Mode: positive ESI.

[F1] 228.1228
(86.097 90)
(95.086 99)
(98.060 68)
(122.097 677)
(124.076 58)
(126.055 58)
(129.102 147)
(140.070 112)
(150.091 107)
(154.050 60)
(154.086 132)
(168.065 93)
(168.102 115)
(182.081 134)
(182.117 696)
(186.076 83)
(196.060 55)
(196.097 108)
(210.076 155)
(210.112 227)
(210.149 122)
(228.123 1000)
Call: C11H18NO4+; most likely C11H17NO4 as [M+H]+. No structure assigned. Elutes at 2.5 min.
Fragment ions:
  228.123 precursor
  210.112 C11H16NO3+ loss of H2O
  196.097 C10H14NO3+ loss of CH4O
  186.076 C8H12NO4+ loss of C3H6
  182.117 C10H16NO2+ loss of CH2O2
  182.081 C9H12NO3+ loss of C2H6O
  168.102 C9H14NO2+ loss of C2H4O2
  168.065 C8H10NO3+ loss of C3H8O
  154.086 C8H12NO2+ loss of C3H6O2
  154.050 C7H8NO3+ loss of C4H10O
  150.091 C9H12NO+ loss of C2H6O3
  140.070 C7H10NO2+ loss of C4H8O2
  126.055 C6H8NO2+ loss of C5H10O2
  124.076 C7H10NO+ loss of C4H8O3
  122.097 C8H12N+ loss of C3H6O4
  98.060 C5H8NO+ loss of C6H10O3
  95.086 C7H11+ loss of C4H7NO4
  86.097 C5H12N+ loss of C6H6O4

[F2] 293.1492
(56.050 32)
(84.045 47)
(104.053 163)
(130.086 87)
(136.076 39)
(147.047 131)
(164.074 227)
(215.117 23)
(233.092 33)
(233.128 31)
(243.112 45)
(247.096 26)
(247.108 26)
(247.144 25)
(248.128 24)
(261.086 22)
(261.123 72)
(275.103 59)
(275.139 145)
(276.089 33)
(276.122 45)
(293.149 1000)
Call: Ion formula probably C15H21N2O4+. Elutes at 2.4 min.

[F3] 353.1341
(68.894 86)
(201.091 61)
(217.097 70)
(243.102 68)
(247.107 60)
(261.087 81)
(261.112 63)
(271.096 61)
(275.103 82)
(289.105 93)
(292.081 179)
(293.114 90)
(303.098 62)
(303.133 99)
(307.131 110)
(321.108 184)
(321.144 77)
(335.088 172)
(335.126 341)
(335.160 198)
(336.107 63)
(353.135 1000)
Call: Ion formula probably C16H21N2O7+. A better scan would help confirm this. Elutes at 2.4 min.
Fragment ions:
  353.135 precursor
  321.108 C15H17N2O6+ loss of CH4O
  303.098 C15H15N2O5+ loss of CH6O2
  293.114 C14H17N2O5+ loss of C2H4O2
  289.105 C11H17N2O7+ loss of C5H4
  275.103 C14H15N2O4+ loss of C2H6O3
  261.112 C15H17O4+ loss of CH4N2O3
  261.087 C13H13N2O4+ loss of C3H8O3
  243.102 C15H15O3+ loss of CH6N2O4
  217.097 C12H13N2O2+ loss of C4H8O5
  201.091 C13H13O2+ loss of C3H8N2O5

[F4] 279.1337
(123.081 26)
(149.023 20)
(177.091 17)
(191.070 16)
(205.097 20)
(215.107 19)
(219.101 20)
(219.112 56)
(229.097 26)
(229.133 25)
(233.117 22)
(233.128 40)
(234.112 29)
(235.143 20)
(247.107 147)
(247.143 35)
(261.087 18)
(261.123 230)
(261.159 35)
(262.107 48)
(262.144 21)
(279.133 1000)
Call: Ion formula probably C14H19N2O4+. Elutes at 2.4 min.
Fragment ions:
  279.133 precursor
  262.107 C14H16NO4+ loss of NH3
  261.123 C14H17N2O3+ loss of H2O
  234.112 C13H16NO3+ loss of CH3NO
  229.097 C13H13N2O2+ loss of CH6O2
  219.101 C13H15O3+ loss of CH4N2O
  191.070 C11H11O3+ loss of C3H8N2O
  177.091 C11H13O2+ loss of C3H6N2O2
  149.023 C8H5O3+ loss of C6H14N2O
  123.081 C8H11O+ loss of C6H8N2O3

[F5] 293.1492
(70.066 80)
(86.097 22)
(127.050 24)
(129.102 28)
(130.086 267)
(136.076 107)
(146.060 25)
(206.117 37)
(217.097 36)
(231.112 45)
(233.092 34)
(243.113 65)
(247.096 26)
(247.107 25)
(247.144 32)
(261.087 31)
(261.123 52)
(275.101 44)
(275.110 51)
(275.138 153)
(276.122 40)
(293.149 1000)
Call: C15H21N2O4+; most likely C15H20N2O4 as [M+H]+. No structure assigned. Class: Carboxylic acids and derivatives. Elutes at 2.5 min.
Fragment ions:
  293.149 precursor
  243.113 C14H15N2O2+ loss of CH6O2
  217.097 C12H13N2O2+ loss of C3H8O2
  206.117 C12H16NO2+ loss of C3H5NO2
  146.060 C9H8NO+ loss of C6H13NO3
  136.076 C8H10NO+ loss of C7H11NO3
  130.086 C6H12NO2+ loss of C9H9NO2
  129.102 C6H13N2O+ loss of C9H8O3
  127.050 C5H7N2O2+ loss of C10H14O2
  86.097 C5H12N+
  70.066 C4H8N+

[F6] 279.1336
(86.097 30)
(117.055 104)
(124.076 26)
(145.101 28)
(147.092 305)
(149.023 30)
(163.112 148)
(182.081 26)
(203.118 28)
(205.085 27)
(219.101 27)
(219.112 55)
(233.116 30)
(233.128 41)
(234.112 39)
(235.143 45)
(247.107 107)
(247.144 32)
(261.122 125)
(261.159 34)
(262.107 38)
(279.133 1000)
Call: Ion formula probably C14H19N2O4+. Possibly formed in the source. Elutes at 2.5 min.
Fragment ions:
  279.133 precursor
  247.107 C13H15N2O3+ loss of CH4O
  234.112 C13H16NO3+ loss of CH3NO
  203.118 C12H15N2O+ loss of C2H4O3
  182.081 C9H12NO3+ loss of C5H7NO
  163.112 C11H15O+ loss of C3H4N2O3
  149.023 C8H5O3+ loss of C6H14N2O
  147.092 C9H11N2+ loss of C5H8O4
  145.101 C11H13+ loss of C3H6N2O4
  124.076 C7H10NO+ loss of C7H9NO3
  117.055 C5H9O3+ loss of C9H10N2O
  86.097 C5H12N+ loss of C9H7NO4

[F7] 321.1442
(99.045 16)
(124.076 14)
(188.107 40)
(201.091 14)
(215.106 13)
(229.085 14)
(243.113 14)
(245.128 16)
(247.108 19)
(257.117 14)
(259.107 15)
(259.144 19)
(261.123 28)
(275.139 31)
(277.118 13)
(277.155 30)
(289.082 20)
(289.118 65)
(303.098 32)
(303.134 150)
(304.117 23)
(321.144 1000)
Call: Ion formula probably C16H21N2O5+. Elutes at 2.5 min.
Chance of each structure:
  Pyriferine b, C=C1CCC(OC)C(=O)C1=C(O)C1(C)NC(=O)CCC(N)C(=O)O1 as [M+H-H2O]+: 0.26
  CC1CCC2C(OC(=O)C23CCN=N3)C(C)(O)C12C=CC(=O)O2 as [M+H]+: 0.06
  not listed: 0.68
Fragment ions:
  321.144 precursor
  303.134 C16H19N2O4+ loss of H2O
  289.118 C15H17N2O4+ loss of CH4O
  277.155 C15H21N2O3+ loss of CO2
  277.118 C14H17N2O4+ loss of C2H4O
  275.139 C15H19N2O3+ loss of CH2O2
  259.144 C15H19N2O2+ loss of CH2O3
  247.108 C13H15N2O3+ loss of C3H6O2
  245.128 C14H17N2O2+ loss of C2H4O3
  243.113 C14H15N2O2+ loss of C2H6O3
  229.085 C14H13O3+ loss of C2H8N2O2
  215.106 C14H15O2+ loss of C2H6N2O3
  201.091 C13H13O2+ loss of C3H8N2O3
  188.107 C12H14NO+ loss of C4H7NO4
  124.076 C7H10NO+ loss of C9H11NO4
  99.045 C5H7O2+

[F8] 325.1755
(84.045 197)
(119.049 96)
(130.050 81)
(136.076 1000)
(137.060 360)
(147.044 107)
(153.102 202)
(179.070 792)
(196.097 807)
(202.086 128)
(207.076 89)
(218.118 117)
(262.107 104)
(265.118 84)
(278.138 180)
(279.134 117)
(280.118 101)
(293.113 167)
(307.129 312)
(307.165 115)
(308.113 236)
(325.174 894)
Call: Candidate ion formulas, none certain: C16H25N2O5+ (score 0.94, explains 56%). If right, neutral C16H24N2O5, [M+H]+. If C16H25N2O5+: assigned ions: 280.118 C14H18NO5+, 279.134 C14H19N2O4+, 278.138 C15H20NO4+, 262.107 C14H16NO4+, 218.118 C13H16NO2+, 207.076 C10H11N2O3+, 196.097 C10H14NO3+, 179.070 C10H11O3+, 153.102 C8H13N2O+, 147.044 C9H7O2+, 137.060 C8H9O2+, 136.076 C8H10NO+, 130.050 C5H8NO3+, 119.049 C8H7O+, 84.045 C4H6NO+. Mass differences fit H2O to 307.165, C2H7N to 280.118, C2H6O to 279.134. Elutes at 2.4 min.

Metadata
Source given for the study: environmental samples
Mass spectrometer: QExactive+
Preparation in this study: Dried extracts redissolved in 50% aqueous methanol; C18 UHPLC, water/acetonitrile with 0.1% formic acid, 0.4 mL/min gradient; Q Exactive+ positive mode data-dependent MS/MS.
Treatment: DOM plus medium algal extract (15 ug)
Material: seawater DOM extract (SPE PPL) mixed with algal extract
Data set: DOM LCMS Interlab Ring Trial - Lab 9
